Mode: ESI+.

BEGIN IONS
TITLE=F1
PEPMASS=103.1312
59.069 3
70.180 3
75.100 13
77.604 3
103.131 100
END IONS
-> Tentative composition C6H16N+. What was isolated is the M+1 isotope of that ion. Eluted at 0.4 min. CE 30.

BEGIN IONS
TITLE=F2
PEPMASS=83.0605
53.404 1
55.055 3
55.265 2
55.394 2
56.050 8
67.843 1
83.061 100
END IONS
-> C4H7N2+; most likely C4H6N2 as [M+H]+. No structure assigned. Eluted at 0.4 min. CE 30.

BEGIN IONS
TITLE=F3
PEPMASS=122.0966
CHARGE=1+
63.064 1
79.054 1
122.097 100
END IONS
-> Composition C8H12N+; not identified further. A better scan would help confirm this. Estimated probability 0.98. Eluted at 0.4 min. CE 30.
Peaks: 79.054 C6H7+ (C2H5N lost); 122.097 C8H12N+ precursor

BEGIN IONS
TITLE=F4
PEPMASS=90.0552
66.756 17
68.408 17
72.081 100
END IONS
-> Tentative composition C3H8NO2+. A better scan would help confirm this. Much of the strong signal is not assigned to this ion. Eluted at 0.4 min. CE 30.

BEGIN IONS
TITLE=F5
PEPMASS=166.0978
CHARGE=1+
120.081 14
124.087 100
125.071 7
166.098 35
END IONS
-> C8H12N3O+; most likely C8H11N3O as [M+H]+. No structure assigned. Estimated probability 0.86. Eluted at 0.5 min. CE 30.
Peaks: 124.087 C6H10N3+ (C2H2O lost); 125.071 C6H9N2O+ (C2H3N lost); 166.098 C8H12N3O+ precursor

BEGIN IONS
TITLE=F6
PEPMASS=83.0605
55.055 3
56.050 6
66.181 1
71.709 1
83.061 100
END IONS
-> C4H7N2+; most likely C4H6N2 as [M+H]+. No structure assigned. Estimated probability 0.93. Eluted at 0.5 min. CE 30.
Peaks: 56.050 C3H6N+ (HCN lost); 83.061 C4H7N2+ precursor
Chance of each structure for C4H6N2 [M+H]+: Fomepizole, Cc1cn[nH]c1 19%; 4-methylimidazole, Cc1cnc[nH]1 5%; N-methylpyrazole, Cn1cccn1 4%; 5-methyl-1H-pyrazole, Cc1ccn[nH]1 3%; 1-Methylimidazole, Cn1ccnc1 3%; none of these 66%

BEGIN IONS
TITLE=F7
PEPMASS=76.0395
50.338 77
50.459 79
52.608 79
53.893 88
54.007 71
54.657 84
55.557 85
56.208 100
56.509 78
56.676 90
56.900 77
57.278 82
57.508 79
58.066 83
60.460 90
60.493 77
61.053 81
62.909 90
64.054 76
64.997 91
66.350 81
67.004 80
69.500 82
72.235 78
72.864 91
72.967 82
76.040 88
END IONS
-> Tentative composition C2H6NO2+. A better scan would help confirm this. Much of the strong signal is not assigned to this ion. Eluted at 0.5 min. CE 30.

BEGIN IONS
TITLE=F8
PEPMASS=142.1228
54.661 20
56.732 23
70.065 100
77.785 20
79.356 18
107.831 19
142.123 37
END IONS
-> Composition C8H16NO+; not identified further. A better scan would help confirm this. Estimated probability 0.97. The spectrum may be mixed. Eluted at 0.5 min. CE 30.
Peaks: 70.065 C4H8N+ (C4H8O lost); 142.123 C8H16NO+ precursor

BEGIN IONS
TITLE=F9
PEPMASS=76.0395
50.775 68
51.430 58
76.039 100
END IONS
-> Tentative composition C2H6NO2+. A better scan would help confirm this. Much of the strong signal is not assigned to this ion. Eluted at 0.5 min. CE 30.

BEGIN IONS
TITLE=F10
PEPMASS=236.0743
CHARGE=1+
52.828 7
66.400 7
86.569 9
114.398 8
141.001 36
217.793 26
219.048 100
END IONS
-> Composition C12H14NO2S+; not identified further. Estimated probability 0.99. Eluted at 0.6 min. CE 30.
Peaks: 141.001 C6H5O2S+ (C6H9N lost); 219.048 C12H11O2S+ (NH3 lost)

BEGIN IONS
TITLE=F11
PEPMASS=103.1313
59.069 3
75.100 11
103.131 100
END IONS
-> Tentative composition C6H16N+. What was isolated is the M+1 isotope of that ion. Eluted at 0.6 min. CE 30.

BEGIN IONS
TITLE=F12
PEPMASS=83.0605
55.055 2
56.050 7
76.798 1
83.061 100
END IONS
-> C4H7N2+; most likely C4H6N2 as [M+H]+. No structure assigned. A better scan would help confirm this. Estimated probability 0.86. Eluted at 0.6 min. CE 30.
Peaks: 56.050 C3H6N+ (HCN lost); 83.061 C4H7N2+ precursor
Chance of each structure for C4H6N2 [M+H]+: Fomepizole, Cc1cn[nH]c1 31%; 4-methylimidazole, Cc1cnc[nH]1 5%; N-methylpyrazole, Cn1cccn1 3%; 5-methyl-1H-pyrazole, Cc1ccn[nH]1 3%; 1-Methylimidazole, Cn1ccnc1 3%; none of these 55%

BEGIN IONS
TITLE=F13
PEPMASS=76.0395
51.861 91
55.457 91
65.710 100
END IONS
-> Tentative composition C2H6NO2+. A better scan would help confirm this. Much of the strong signal is not assigned to this ion. Eluted at 0.6 min. CE 30.

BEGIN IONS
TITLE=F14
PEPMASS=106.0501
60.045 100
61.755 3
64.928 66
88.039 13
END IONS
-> C3H8NO3+; most likely C3H7NO3 as [M+H]+. No structure assigned. Class: Carboxylic acids and derivatives. Estimated probability 0.98. Eluted at 0.6 min. CE 30.
Peaks: 60.045 C2H6NO+ (CH2O2 lost); 88.039 C3H6NO2+ (H2O lost)
Chance of each structure for C3H7NO3 [M+H]+: SERINE, NC(CO)C(=O)O 41%; none of these 59%

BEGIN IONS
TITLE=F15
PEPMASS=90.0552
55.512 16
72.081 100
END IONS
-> Composition C3H8NO2+; not identified further. A better scan would help confirm this. Much of the strong signal is not assigned to this ion. Eluted at 0.6 min. CE 30.

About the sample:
Organism or sample type: Arabidopsis thaliana
MS platform: Thermo Q Exactive HF hybrid Orbitrap
Method: HILIC amide, positive mode
Material: plant tissue
Project: Arabidopsis Nit1 knockout metabolomics
